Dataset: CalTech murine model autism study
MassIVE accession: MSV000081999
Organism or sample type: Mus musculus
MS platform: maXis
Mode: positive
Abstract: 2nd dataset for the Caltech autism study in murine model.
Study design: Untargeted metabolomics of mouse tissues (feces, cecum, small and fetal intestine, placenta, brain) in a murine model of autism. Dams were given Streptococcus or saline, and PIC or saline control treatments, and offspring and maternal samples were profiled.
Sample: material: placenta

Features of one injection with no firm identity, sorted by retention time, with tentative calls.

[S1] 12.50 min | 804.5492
	86.097 : 4
	146.981 : 18
	184.074 : 100 C5H15NO4P+
	185.078 : 9
	547.264 : 4
	621.485 : 19
	622.492 : 9
	623.502 : 10 C34H72O7P+
	624.498 : 5
	745.481 : 10 C43H70O8P+
	746.476 : 5 C42H69NO8P+
	801.587 : 5
	802.534 : 4
	804.556 : 57 C46H79NO8P+ (precursor)
Assignment: Probably PC 38:7, C46H78NO8P, as [M+H]+. Estimated probability 0.90.

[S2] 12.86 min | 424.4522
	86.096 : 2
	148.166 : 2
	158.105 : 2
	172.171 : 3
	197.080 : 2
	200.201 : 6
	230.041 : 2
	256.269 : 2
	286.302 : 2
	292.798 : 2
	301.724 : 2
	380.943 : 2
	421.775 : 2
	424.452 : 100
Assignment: Ion formula probably C28H58NO+.

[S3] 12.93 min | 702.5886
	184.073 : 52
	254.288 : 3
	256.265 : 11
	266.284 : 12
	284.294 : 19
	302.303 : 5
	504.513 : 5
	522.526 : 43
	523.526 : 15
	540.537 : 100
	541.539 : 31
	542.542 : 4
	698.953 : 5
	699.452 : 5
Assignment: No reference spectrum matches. No formula scored well. Neutral losses: C6H10O5 to 540.537, C6H12O6 to 522.526.

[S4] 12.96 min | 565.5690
	281.295 : 16 C18H37N2+
	282.282 : 88 C18H36NO+
	283.283 : 24
	299.307 : 32 C18H39N2O+
	309.329 : 13 C20H41N2+
	310.311 : 100 C20H40NO+
	311.312 : 26
	312.322 : 5
	327.332 : 10
	328.341 : 8
	562.314 : 5
	562.362 : 7
	563.376 : 8
	565.570 : 87 C36H73N2O2+ (precursor)
Assignment: [M+H]+ of C36H72N2O2; probably N-[2-(hexadecanoylamino)ethyl]octadecanamide, CCCCCCCCCCCCCCCCCC(=O)NCCNC(=O)CCCCCCCCCCCCCCC or a near isomer. Class: Fatty Acyls. This scan alone may not settle the call. Estimated probability 0.73.
Ranked candidates for C36H72N2O2 [M+H]+: 0.73 N-[2-(hexadecanoylamino)ethyl]octadecanamide, CCCCCCCCCCCCCCCCCC(=O)NCCNC(=O)CCCCCCCCCCCCCCC; 0.27 not listed

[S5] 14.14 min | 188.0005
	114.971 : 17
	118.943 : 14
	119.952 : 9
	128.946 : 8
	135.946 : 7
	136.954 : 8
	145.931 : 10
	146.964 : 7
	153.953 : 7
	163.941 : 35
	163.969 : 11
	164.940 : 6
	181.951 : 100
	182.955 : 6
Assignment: Likely inorganic or metal-containing ion. Estimated probability 0.80.
